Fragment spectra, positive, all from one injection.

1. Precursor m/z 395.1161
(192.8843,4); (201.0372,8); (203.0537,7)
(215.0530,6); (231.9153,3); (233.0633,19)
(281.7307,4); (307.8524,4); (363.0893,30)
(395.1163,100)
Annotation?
C13H24NaO12+; most likely C13H24O12 as [M+Na]+. No structure assigned. RT 38 s.

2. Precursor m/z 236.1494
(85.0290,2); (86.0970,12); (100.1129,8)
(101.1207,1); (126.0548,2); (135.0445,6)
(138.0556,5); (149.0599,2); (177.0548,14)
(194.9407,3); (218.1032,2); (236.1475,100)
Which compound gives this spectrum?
By mass alone: 100.1129 C6H14N+, 86.0970 C5H12N+. Commonly read as 86.0970 (leucine or isoleucine immonium), though other structures fit. RT 39 s.

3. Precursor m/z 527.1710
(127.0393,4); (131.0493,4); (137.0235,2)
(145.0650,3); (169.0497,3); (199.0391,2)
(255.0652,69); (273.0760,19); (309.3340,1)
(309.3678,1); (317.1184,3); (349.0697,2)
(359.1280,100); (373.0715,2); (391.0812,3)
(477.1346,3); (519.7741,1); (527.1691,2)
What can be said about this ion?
Tentative formulas, best first: C31H27O8+, score 0.62. Under C31H27O8+: fragment formulas: 359.1280 C23H19O4+, 273.0760 C15H13O5+, 255.0652 C15H11O4+, 131.0493 C9H7O+, 127.0393 C6H7O3+. RT 343 s.

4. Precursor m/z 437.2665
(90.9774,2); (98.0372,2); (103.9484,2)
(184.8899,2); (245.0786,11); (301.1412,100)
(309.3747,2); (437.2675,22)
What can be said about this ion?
C26H38NaO4+; most likely C26H38O4 as [M+Na]+. No structure assigned. Estimated probability 0.70. RT 509 s.
Peaks:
  437.2675 = C26H38NaO4+ (precursor)
  301.1412 = C16H22NaO4+
  245.0786 = C12H14NaO4+

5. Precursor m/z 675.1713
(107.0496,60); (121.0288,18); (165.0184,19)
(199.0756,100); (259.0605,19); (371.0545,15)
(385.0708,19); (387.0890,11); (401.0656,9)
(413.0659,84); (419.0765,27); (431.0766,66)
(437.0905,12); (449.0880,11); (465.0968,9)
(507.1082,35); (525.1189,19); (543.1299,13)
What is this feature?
C35H31O14+; most likely C35H30O14 as [M+H]+. No structure assigned. Estimated probability 0.77. RT 243 s.
Peaks:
  543.1299 = C30H23O10+
  525.1189 = C30H21O9+
  507.1082 = C30H19O8+
  465.0968 = C28H17O7+
  449.0880 = C24H17O9+
  437.0905 = C23H17O9+
  431.0766 = C24H15O8+
  419.0765 = C23H15O8+
  413.0659 = C24H13O7+
  401.0656 = C23H13O7+
  387.0890 = C23H15O6+
  385.0708 = C23H13O6+
  259.0605 = C14H11O5+
  199.0756 = C13H11O2+
  165.0184 = C8H5O4+
  121.0288 = C7H5O2+
  107.0496 = C7H7O+

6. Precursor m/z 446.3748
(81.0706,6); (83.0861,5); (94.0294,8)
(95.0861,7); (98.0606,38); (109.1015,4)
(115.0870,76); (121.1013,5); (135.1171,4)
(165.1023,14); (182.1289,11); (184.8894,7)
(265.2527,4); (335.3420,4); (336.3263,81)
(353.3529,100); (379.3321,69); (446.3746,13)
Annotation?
Best ion formula, uncertain: C27H48N3O2+. Estimated probability 0.52. RT 503 s.
Peaks:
  446.3746 = C27H48N3O2+ (precursor)
  379.3321 = C23H43N2O2+
  353.3529 = C22H45N2O+
  336.3263 = C22H42NO+
  265.2527 = C18H33O+
  182.1289 = C9H16N3O+
  165.1023 = C9H13N2O+
  135.1171 = C10H15+
  121.1013 = C9H13+
  115.0870 = C5H11N2O+
  98.0606 = C5H8NO+
  95.0861 = C7H11+
  94.0294 = C5H4NO+
  83.0861 = C6H11+
  81.0706 = C6H9+

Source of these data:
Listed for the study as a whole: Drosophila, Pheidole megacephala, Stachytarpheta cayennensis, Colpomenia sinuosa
MS platform: Q Exactive
Preparation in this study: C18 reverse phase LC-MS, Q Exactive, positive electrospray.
Sample: method: C18 reverse phase, positive mode, Q Exactive; extract: methanol-water (7:3); latitude and longitude as deposited: 21.62 N, 158.01 W
Study: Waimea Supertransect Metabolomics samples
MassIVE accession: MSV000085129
